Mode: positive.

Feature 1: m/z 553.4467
71.0876  6
85.1039  13
87.0482  4
89.0614  64
90.0647  5
97.1033  4
99.1179  4 C7H15+
107.0711  4 C4H11O3+
111.1189  3
113.1355  6
117.0917  6 C6H13O2+
125.1366  3
127.1498  6 C9H19+
133.0896  100
134.0928  6
141.1688  4
177.1184  41
183.2141  12
221.1449  6
239.1548  4
283.1827  3
296.2014  4
318.2174  4
327.2186  6
340.2289  45
340.7309  14
341.2326  5
371.2364  8 C15H35N2O8+ loss of C13H26
509.4231  4
521.3048  3
Result: Tentative composition C28H61N2O8+. Another ion of the same compound would help confirm this. Confidence 0.74. Retention 7.5 min.

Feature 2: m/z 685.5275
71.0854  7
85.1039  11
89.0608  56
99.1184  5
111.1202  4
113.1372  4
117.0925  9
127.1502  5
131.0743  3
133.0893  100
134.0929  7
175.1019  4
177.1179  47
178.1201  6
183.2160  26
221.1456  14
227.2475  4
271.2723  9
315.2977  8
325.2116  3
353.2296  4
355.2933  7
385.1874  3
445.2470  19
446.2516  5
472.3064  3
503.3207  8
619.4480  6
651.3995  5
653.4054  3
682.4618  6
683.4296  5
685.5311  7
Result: By mass alone: 99.1184 C7H15+, 89.0608 C4H9O2+, 71.0854 C5H11+. Often a marker: 89.0608 (polyethylene glycol unit); isomers are possible. Retention 7.5 min.

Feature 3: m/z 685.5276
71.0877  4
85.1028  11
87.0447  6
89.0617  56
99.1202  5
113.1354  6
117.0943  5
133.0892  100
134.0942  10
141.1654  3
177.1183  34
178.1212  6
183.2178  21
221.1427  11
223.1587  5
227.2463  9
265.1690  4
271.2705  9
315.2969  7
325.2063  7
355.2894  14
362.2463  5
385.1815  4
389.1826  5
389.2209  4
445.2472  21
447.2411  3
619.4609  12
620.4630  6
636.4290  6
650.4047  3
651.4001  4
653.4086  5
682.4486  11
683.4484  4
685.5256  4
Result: By mass alone: 89.0617 C4H9O2+, 87.0447 C4H7O2+, 85.1028 C6H13+. Often a marker: 89.0617 (polyethylene glycol unit); isomers are possible. Retention 7.5 min.

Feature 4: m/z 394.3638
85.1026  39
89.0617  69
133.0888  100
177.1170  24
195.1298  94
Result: By mass alone: 89.0617 C4H9O2+, 85.1026 C6H13+. Often a marker: 89.0617 (polyethylene glycol unit); isomers are possible. Retention 7.6 min.

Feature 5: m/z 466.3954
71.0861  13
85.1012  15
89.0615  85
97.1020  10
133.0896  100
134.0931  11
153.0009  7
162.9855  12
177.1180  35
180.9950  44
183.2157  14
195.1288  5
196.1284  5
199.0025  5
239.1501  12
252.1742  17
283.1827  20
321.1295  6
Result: By mass alone: 97.1020 C7H13+, 89.0615 C4H9O2+, 85.1012 C6H13+, 71.0861 C5H11+. Often a marker: 89.0615 (polyethylene glycol unit); isomers are possible. Retention 7.6 min.

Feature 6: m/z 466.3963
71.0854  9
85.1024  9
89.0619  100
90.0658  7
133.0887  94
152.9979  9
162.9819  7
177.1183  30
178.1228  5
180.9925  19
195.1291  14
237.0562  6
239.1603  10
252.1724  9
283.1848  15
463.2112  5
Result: By mass alone: 85.1024 C6H13+, 71.0854 C5H11+. Retention 7.6 min.

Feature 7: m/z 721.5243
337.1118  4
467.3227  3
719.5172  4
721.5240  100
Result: Ion formula C40H74NaO9+; adduct and structure open. Another ion of the same compound would help confirm this. Retention 7.9 min.

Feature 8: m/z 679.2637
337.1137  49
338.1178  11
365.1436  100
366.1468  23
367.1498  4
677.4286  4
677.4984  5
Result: Formula candidates: C33H43O15+ (score 0.17, explains 87%). Retention 8.2 min.

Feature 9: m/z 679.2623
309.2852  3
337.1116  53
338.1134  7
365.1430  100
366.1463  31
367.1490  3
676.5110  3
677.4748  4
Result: Formula candidates: C33H43O15+ (score 0.36, explains 83%). Retention 8.5 min.

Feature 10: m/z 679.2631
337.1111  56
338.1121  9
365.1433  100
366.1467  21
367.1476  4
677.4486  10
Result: Formula candidates: C33H43O15+ (score 0.22, explains 91%). Retention 8.6 min.

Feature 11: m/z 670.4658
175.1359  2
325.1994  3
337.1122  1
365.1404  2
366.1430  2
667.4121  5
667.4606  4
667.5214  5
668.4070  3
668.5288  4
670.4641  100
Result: Tentative composition C38H65NNaO7+. Another ion of the same compound would help confirm this. Retention 8.7 min.

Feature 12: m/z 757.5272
117.0931  1 C6H13O2+
157.1257  1
175.1371  1
184.0788  1
233.1784  1
337.1121  1
389.2550  1
447.3016  2
505.3441  1
506.3488  1
563.3889  1
564.3888  1
622.4234  1
679.4659  1
737.5104  1
754.5187  1
755.5001  1
757.5269  100 precursor
Result: Tentative composition C42H75N2NaO6P+. Another ion of the same compound would help confirm this. Confidence 0.87. Retention 9.4 min.

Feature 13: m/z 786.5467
117.0928  2 C6H13O2+
175.1348  2 C9H19O3+
186.1242  2 C11H17NNa+
233.1799  1
313.1933  1
331.2101  1
337.1091  1
389.2556  2
447.3004  1
448.3035  1
505.3396  3
563.3759  1
564.3888  1
621.4281  2
622.4351  1 C37H62NNaO3P+ loss of C7H16O4
679.4627  1
680.4635  1
737.5133  2
786.5466  100 precursor
Result: A weak lead: PC O-36:6, C44H78NO7P, [M+Na]+. Another ion of the same compound would help confirm this. Confidence 0.65. Retention 9.6 min.

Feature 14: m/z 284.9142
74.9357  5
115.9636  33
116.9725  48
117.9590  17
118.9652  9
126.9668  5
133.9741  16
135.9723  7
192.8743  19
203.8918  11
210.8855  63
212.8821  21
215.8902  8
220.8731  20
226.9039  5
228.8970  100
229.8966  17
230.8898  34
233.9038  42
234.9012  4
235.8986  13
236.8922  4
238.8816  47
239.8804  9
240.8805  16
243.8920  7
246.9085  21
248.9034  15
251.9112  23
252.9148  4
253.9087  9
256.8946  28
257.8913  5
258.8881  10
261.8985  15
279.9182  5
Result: Likely inorganic or metal-containing ion. Confidence 0.80. Retention 10.4 min.

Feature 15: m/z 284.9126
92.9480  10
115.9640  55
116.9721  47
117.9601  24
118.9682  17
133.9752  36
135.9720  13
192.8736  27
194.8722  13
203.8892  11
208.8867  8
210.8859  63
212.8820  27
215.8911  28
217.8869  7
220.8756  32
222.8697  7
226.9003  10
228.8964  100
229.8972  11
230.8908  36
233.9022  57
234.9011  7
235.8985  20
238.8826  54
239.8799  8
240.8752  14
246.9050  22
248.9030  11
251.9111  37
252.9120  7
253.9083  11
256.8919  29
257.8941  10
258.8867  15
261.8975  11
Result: Likely inorganic or metal-containing ion. Confidence 0.80. Retention 11.0 min.

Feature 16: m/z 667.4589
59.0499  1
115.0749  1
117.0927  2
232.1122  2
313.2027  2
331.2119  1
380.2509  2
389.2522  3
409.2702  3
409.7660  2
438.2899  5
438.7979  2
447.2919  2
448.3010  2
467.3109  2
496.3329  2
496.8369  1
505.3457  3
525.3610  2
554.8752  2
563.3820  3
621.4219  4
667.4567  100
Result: Mass differences fit C2H6O to 621.4219. By mass alone: 59.0499 C3H7O+. Retention 11.1 min.

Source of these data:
Species: Homo sapiens
Mass spectrometer: maXis
Preparation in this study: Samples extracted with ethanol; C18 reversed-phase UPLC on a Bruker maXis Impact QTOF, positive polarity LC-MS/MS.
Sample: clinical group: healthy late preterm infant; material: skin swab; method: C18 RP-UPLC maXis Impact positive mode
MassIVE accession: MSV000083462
